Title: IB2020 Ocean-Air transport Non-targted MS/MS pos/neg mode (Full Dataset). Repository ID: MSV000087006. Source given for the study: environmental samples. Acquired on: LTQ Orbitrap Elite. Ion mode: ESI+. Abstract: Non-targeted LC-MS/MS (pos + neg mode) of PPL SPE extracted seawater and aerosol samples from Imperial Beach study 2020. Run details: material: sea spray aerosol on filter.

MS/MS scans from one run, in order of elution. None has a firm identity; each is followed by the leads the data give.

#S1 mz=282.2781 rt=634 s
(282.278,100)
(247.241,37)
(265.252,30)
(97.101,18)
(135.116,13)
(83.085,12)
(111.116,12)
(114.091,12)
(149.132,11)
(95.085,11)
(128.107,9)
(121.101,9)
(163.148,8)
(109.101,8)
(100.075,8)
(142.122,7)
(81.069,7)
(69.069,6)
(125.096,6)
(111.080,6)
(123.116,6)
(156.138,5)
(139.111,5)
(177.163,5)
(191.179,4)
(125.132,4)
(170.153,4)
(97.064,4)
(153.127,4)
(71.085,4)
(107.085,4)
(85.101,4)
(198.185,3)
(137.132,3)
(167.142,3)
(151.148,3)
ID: Tentatively the lipid FA 18:1 amide (C18H35NO, [M+H]+).
Fragment ions: m/z 282.278 C18H36NO+ precursor; m/z 265.252 C18H33O+ (loss of NH3); m/z 247.241 C18H31+ (loss of H2O + NH3); m/z 198.185 C12H24NO+ (loss of C6H12); m/z 170.153 C10H20NO+ (loss of C8H16); m/z 167.142 C11H19O+ (loss of C7H17N); m/z 156.138 C9H18NO+ (loss of C9H18); m/z 153.127 C10H17O+ (loss of C8H19N); m/z 151.148 C11H19+ (loss of C7H17NO); m/z 149.132 C11H17+ (loss of C7H19NO); m/z 142.122 C8H16NO+ (loss of C10H20); m/z 139.111 C9H15O+ (loss of C9H21N); m/z 137.132 C10H17+ (loss of C8H19NO); m/z 135.116 C10H15+ (loss of C8H21NO); m/z 128.107 C7H14NO+ (loss of C11H22); m/z 125.132 C9H17+ (loss of C9H19NO); m/z 125.096 C8H13O+ (loss of C10H23N); m/z 123.116 C9H15+ (loss of C9H21NO); m/z 121.101 C9H13+ (loss of C9H23NO); m/z 114.091 C6H12NO+ (loss of C12H24); m/z 111.116 C8H15+ (loss of C10H21NO); m/z 111.080 C7H11O+ (loss of C11H25N); m/z 109.101 C8H13+ (loss of C10H23NO); m/z 107.085 C8H11+ (loss of C10H25NO); m/z 100.075 C5H10NO+ (loss of C13H26); m/z 97.101 C7H13+ (loss of C11H23NO); m/z 97.064 C6H9O+ (loss of C12H27N); m/z 95.085 C7H11+ (loss of C11H25NO); m/z 85.101 C6H13+ (loss of C12H23NO); m/z 83.085 C6H11+ (loss of C12H25NO); m/z 81.069 C6H9+; m/z 71.085 C5H11+; m/z 69.069 C5H9+

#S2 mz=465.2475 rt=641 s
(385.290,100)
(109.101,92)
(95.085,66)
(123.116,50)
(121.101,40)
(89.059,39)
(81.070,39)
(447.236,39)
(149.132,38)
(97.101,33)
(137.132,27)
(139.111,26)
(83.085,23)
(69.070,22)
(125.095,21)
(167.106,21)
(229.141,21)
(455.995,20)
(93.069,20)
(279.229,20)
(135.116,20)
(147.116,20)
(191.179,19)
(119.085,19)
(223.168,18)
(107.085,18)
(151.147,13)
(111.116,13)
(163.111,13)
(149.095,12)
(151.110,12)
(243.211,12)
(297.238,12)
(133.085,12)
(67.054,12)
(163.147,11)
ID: Best ion formula, uncertain: C25H37O8+. A better scan would help confirm this.
Fragment ions: m/z 447.236 C25H35O7+ (loss of H2O); m/z 223.168 C14H23O2+; m/z 191.179 C14H23+; m/z 167.106 C10H15O2+; m/z 163.147 C12H19+; m/z 163.111 C11H15O+; m/z 151.147 C11H19+; m/z 151.110 C10H15O+; m/z 149.132 C11H17+; m/z 149.095 C10H13O+; m/z 147.116 C11H15+; m/z 139.111 C9H15O+; m/z 137.132 C10H17+; m/z 135.116 C10H15+; m/z 133.085 C6H13O3+; m/z 125.095 C8H13O+; m/z 123.116 C9H15+; m/z 121.101 C9H13+; m/z 119.085 C9H11+; m/z 111.116 C8H15+; m/z 109.101 C8H13+; m/z 107.085 C8H11+; m/z 97.101 C7H13+; m/z 95.085 C7H11+; m/z 93.069 C7H9+; m/z 89.059 C4H9O2+; m/z 83.085 C6H11+; m/z 81.070 C6H9+; m/z 69.070 C5H9+; m/z 67.054 C5H7+

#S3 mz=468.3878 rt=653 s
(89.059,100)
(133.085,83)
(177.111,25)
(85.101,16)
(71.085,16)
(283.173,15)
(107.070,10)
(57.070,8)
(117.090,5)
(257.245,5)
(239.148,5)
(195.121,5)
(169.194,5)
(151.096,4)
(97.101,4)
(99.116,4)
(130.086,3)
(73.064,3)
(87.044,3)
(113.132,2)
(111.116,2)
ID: Likely formula C24H50O7 ([M+NH4]+, ion C24H54NO7+). Class: Organooxygen compounds.
Ranked candidates for C24H50O7 [M+NH4]+: Hexaethylene glycol monododecyl ether, CCCCCCCCCCCCOCCOCCOCCOCCOCCOCCO (0.38); CCCCCCCCCCC(C)OCCOCCOCCOCCOCCOCCO (in silico) (0.05); none of these (0.57)
Fragment ions: m/z 283.173 C12H27O7+ (loss of C12H27N); m/z 239.148 C10H23O6+; m/z 195.121 C8H19O5+; m/z 169.194 C12H25+; m/z 151.096 C6H15O4+; m/z 117.090 C6H13O2+; m/z 107.070 C4H11O3+; m/z 97.101 C7H13+; m/z 85.101 C6H13+; m/z 71.085 C5H11+; m/z 57.070 C4H9+

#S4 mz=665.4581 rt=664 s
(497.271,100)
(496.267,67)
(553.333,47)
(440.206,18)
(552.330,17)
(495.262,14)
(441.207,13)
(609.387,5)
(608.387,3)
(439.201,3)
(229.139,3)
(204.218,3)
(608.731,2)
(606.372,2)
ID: Best ion formula, uncertain: C42H64O4P+. The selected precursor is its M+2 isotope peak.

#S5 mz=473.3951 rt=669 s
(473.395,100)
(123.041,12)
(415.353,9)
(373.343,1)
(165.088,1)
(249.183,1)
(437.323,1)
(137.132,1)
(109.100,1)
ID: Ranked ion formulas (unconfirmed): C29H54NaO3+ (score 0.09, explains 80%).

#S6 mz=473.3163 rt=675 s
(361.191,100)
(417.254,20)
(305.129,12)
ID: Best ion formula, uncertain: C29H46O3P+. Class: Benzene and substituted derivatives.
Ranked candidates for C29H45O3P [M+H]+: CC(C)(C)c1ccc(OP(C)(=O)Oc2ccc(C(C)(C)C)cc2C(C)(C)C)c(C(C)(C)C)c1 (0.30); bis(2,4-ditert-butylphenyl) methyl phosphite, COP(Oc1ccc(C(C)(C)C)cc1C(C)(C)C)Oc1ccc(C(C)(C)C)cc1C(C)(C)C (0.11); Cc1cc(C(C)(C)C)c(OP(O)Oc2ccc(C(C)(C)C)cc2C(C)(C)C)c(C(C)(C)C)c1 (0.04); Cc1cc(C(C)(C)C)cc(C(C)(C)C)c1OP(O)Oc1ccc(C(C)(C)C)cc1C(C)(C)C (0.03); none of these (0.52)
Fragment ions: m/z 417.254 C25H38O3P+ (loss of C4H8); m/z 361.191 C21H30O3P+ (loss of C8H16); m/z 305.129 C17H22O3P+ (loss of C12H24)

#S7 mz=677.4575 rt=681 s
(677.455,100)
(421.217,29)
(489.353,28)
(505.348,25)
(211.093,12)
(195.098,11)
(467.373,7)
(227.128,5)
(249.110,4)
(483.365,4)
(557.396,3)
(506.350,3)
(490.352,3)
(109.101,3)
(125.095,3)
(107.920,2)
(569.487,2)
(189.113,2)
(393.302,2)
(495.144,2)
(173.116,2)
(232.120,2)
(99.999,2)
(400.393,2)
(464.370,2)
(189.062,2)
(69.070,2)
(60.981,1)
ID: Best ion formula, uncertain: C37H66NaO9+.
Fragment ions: m/z 677.455 C37H66NaO9+ precursor; m/z 505.348 C28H50NaO6+ (loss of C9H16O3); m/z 489.353 C28H50NaO5+ (loss of C9H16O4); m/z 421.217 C21H34NaO7+; m/z 211.093 C9H16NaO4+; m/z 195.098 C9H16NaO3+; m/z 173.116 C9H17O3+; m/z 125.095 C8H13O+; m/z 109.101 C8H13+; m/z 69.070 C5H9+

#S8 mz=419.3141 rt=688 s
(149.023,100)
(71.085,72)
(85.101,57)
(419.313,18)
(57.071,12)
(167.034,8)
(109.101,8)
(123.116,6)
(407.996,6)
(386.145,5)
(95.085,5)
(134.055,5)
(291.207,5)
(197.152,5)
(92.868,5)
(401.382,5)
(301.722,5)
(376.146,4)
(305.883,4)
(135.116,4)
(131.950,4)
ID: Ranked ion formulas (unconfirmed): C26H43O4+ (score 0.83, explains 51%). If right, neutral C26H42O4, [M+H]+. Under C26H43O4+: main product ions: 149.023 C8H5O3+, 135.116 C10H15+, 123.116 C9H15+, 109.101 C8H13+, 95.085 C7H11+, 85.101 C6H13+, 71.085 C5H11+, 57.071 C4H9+. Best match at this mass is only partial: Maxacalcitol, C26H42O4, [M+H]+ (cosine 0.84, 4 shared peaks).

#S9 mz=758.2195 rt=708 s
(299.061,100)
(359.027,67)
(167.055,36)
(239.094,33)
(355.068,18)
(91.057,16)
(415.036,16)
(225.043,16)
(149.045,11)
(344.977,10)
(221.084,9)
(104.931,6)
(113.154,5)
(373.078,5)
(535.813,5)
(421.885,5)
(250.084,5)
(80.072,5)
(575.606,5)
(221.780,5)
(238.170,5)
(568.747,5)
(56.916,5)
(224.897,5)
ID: Likely siloxane background ion.

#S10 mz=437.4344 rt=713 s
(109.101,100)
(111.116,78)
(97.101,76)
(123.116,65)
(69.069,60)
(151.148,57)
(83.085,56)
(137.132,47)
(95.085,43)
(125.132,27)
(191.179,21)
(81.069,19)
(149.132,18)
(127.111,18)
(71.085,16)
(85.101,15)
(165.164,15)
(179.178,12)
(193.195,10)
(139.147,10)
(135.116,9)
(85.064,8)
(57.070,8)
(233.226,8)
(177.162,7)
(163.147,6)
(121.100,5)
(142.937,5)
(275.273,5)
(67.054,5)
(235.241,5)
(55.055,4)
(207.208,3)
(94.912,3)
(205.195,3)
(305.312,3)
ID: Likely formula C29H56O2 ([M+H]+, ion C29H57O2+).
Fragment ions: m/z 235.241 C17H31+; m/z 233.226 C17H29+; m/z 193.195 C14H25+; m/z 191.179 C14H23+; m/z 179.178 C13H23+; m/z 165.164 C12H21+; m/z 163.147 C12H19+; m/z 151.148 C11H19+; m/z 149.132 C11H17+; m/z 139.147 C10H19+; m/z 137.132 C10H17+; m/z 135.116 C10H15+; m/z 127.111 C8H15O+; m/z 125.132 C9H17+; m/z 123.116 C9H15+; m/z 121.100 C9H13+; m/z 111.116 C8H15+; m/z 109.101 C8H13+; m/z 97.101 C7H13+; m/z 95.085 C7H11+; m/z 85.101 C6H13+; m/z 85.064 C5H9O+; m/z 83.085 C6H11+; m/z 81.069 C6H9+; m/z 71.085 C5H11+; m/z 69.069 C5H9+; m/z 67.054 C5H7+; m/z 57.070 C4H9+; m/z 55.055 C4H7+

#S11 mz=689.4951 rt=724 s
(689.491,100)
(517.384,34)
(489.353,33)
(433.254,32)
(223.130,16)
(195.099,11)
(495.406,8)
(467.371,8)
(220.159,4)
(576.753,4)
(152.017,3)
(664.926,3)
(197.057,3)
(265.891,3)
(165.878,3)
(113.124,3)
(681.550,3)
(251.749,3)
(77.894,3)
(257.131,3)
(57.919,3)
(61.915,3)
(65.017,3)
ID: Best ion formula, uncertain: C39H70NaO8+.
Fragment ions: m/z 689.491 C39H70NaO8+ precursor; m/z 517.384 C30H54NaO5+ (loss of C9H16O3); m/z 489.353 C28H50NaO5+; m/z 467.371 C28H51O5+; m/z 433.254 C23H38NaO6+; m/z 257.131 C20H17+; m/z 223.130 C11H20NaO3+; m/z 195.099 C9H16NaO3+

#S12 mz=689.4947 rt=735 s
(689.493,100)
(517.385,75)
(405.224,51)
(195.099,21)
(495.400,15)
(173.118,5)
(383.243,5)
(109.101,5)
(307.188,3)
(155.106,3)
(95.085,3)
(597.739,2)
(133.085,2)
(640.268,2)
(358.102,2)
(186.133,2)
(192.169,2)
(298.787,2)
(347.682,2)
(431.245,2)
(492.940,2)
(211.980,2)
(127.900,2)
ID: Best ion formula, uncertain: C39H70NaO8+.
Fragment ions: m/z 689.493 C39H70NaO8+ precursor; m/z 517.385 C30H54NaO5+ (loss of C9H16O3); m/z 495.400 C28H56NaO5+ (loss of C11H14O3); m/z 405.224 C21H34NaO6+; m/z 307.188 C18H27O4+; m/z 195.099 C9H16NaO3+; m/z 109.101 C8H13+

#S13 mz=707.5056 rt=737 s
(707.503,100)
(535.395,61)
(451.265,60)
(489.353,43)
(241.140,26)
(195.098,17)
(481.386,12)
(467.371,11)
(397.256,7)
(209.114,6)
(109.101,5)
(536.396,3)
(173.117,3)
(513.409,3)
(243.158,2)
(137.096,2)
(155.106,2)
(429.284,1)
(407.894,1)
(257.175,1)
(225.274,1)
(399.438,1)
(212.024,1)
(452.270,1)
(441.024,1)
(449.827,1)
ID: Likely formula C39H72O9 ([M+Na]+, ion C39H72NaO9+). Class: Glycerolipids.
Fragment ions: m/z 707.503 C39H72NaO9+ precursor; m/z 535.395 C30H56NaO6+ (loss of C9H16O3); m/z 513.409 C28H58NaO6+ (loss of C11H14O3); m/z 489.353 C28H50NaO5+; m/z 481.386 C29H53O5+; m/z 467.371 C28H51O5+; m/z 451.265 C23H40NaO7+; m/z 397.256 C22H37O6+; m/z 241.140 C11H22NaO4+; m/z 209.114 C10H18NaO3+; m/z 195.098 C9H16NaO3+; m/z 173.117 C9H17O3+; m/z 109.101 C8H13+

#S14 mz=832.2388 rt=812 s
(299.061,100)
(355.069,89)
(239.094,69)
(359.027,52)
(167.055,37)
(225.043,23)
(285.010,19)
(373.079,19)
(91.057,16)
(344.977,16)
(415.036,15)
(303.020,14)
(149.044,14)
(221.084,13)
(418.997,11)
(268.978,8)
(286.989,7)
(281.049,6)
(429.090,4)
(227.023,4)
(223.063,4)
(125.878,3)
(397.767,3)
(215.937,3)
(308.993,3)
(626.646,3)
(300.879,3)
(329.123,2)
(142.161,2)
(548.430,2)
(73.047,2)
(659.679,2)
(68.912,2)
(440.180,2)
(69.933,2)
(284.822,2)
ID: Likely siloxane background ion.

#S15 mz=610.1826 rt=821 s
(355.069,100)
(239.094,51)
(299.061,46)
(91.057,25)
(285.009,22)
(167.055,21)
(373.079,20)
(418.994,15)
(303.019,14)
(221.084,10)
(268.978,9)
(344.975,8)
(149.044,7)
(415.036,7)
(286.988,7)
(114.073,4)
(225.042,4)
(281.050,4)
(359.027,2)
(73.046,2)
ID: Likely siloxane background ion.

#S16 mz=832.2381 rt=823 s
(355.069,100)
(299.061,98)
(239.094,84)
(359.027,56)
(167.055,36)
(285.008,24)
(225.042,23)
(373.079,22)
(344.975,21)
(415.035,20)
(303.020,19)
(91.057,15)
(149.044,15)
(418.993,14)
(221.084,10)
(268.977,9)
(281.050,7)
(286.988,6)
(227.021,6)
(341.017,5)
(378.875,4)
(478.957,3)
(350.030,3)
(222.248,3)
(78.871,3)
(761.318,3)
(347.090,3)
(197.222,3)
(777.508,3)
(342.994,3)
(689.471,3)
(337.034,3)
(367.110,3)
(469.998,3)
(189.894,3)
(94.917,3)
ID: Likely siloxane background ion.
